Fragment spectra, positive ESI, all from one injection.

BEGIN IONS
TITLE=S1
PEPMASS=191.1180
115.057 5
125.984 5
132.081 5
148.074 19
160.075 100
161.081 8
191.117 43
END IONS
C11H15N2O+; most likely C11H14N2O as [M+H]+. No structure assigned. Class: Indoles and derivatives. A better scan would help confirm this. Estimated probability 0.93. Observed at 49 s.
Possible structures for C11H14N2O [M+H]+ (probability): 0.22 N-Methylserotonin, CNCCc1c[nH]c2ccc(O)cc12 | 0.06 Norpsilocin, CNCCc1c[nH]c2cccc(O)c12 | 0.04 alline, CN1CCC2(O)c3ccccc3NC12 | 0.68 not listed
Peak formulas, by exact mass: 132.081 C9H10N+ loss of C2H5NO | 148.074 C9H10NO+ loss of C2H5N | 160.075 C10H10NO+ loss of CH5N | 191.117 C11H15N2O+ (precursor)

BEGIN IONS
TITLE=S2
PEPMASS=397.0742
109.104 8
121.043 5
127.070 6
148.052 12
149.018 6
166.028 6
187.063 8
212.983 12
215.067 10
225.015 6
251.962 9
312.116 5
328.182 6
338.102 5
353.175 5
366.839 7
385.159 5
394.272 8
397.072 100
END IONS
Ion formula C15H18NaO11+; adduct and structure open. Another ion of the same compound would help confirm this. Observed at 51 s.

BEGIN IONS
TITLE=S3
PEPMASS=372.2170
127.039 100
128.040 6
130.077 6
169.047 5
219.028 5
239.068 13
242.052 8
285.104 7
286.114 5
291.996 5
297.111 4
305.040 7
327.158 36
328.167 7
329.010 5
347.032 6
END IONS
Tentative composition C22H30NO4+. A better scan would help confirm this. Estimated probability 0.81. Observed at 51 s.
Peak formulas, by exact mass: 127.039 C6H7O3+ | 327.158 C20H23O4+ loss of C2H7N

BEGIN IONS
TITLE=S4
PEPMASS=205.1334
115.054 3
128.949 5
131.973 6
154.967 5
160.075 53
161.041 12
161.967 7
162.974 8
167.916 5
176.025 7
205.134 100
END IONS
Tentative composition C12H17N2O+. Estimated probability 0.52. Observed at 51 s.
Possible structures for C12H16N2O [M+H]+ (probability): 0.11 5-Methoxygramine, COc1ccc2[nH]cc(CN(C)C)c2c1 | 0.89 not listed
Peak formulas, by exact mass: 115.054 C9H7+ loss of C3H10N2O | 160.075 C10H10NO+ loss of C2H7N | 205.134 C12H17N2O+ (precursor)

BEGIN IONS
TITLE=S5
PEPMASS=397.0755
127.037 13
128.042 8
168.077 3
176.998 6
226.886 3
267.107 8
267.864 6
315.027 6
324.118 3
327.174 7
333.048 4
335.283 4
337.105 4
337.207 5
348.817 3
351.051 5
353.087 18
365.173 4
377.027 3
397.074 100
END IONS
Tentative composition C15H18NaO11+. Another ion of the same compound would help confirm this. Observed at 52 s.

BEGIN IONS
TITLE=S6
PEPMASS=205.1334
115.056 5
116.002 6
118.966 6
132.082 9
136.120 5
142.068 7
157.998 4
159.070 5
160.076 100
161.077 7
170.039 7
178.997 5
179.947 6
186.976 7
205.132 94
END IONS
C12H17N2O+; most likely C12H16N2O as [M+H]+. No structure assigned. Class: Indoles and derivatives. A better scan would help confirm this. Estimated probability 0.91. Observed at 55 s.
Possible structures for C12H16N2O [M+H]+ (probability): 0.26 Bufotenine, CN(C)CCc1c[nH]c2ccc(O)cc12 | 0.08 Psilocin, CN(C)CCc1c[nH]c2cccc(O)c12 | 0.66 not listed
Peak formulas, by exact mass: 115.056 C9H7+ loss of C3H10N2O | 132.082 C9H10N+ loss of C3H7NO | 160.076 C10H10NO+ loss of C2H7N | 205.132 C12H17N2O+ (precursor)

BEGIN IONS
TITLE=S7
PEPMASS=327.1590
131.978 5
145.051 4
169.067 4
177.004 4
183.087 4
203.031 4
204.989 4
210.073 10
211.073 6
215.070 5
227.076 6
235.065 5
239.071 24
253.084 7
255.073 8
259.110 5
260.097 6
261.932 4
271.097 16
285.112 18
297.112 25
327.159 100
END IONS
Ion formula C20H23O4+; adduct and structure open. Observed at 55 s.

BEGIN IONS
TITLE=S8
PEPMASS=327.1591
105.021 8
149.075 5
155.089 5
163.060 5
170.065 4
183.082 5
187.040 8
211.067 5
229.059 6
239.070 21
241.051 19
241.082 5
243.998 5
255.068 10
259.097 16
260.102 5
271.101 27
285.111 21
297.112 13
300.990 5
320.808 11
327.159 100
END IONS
Tentative composition C20H23O4+. Observed at 56 s.

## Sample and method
Sample origin: Citrus sinensis
MS platform: maXis 4G
Preparation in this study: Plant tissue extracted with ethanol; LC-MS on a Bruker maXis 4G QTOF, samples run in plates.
Run details: health: Sick; hlb disease rating: 3.5; strain: Hamlin; material: Budwood; genotype: rootstock: Swingle
Data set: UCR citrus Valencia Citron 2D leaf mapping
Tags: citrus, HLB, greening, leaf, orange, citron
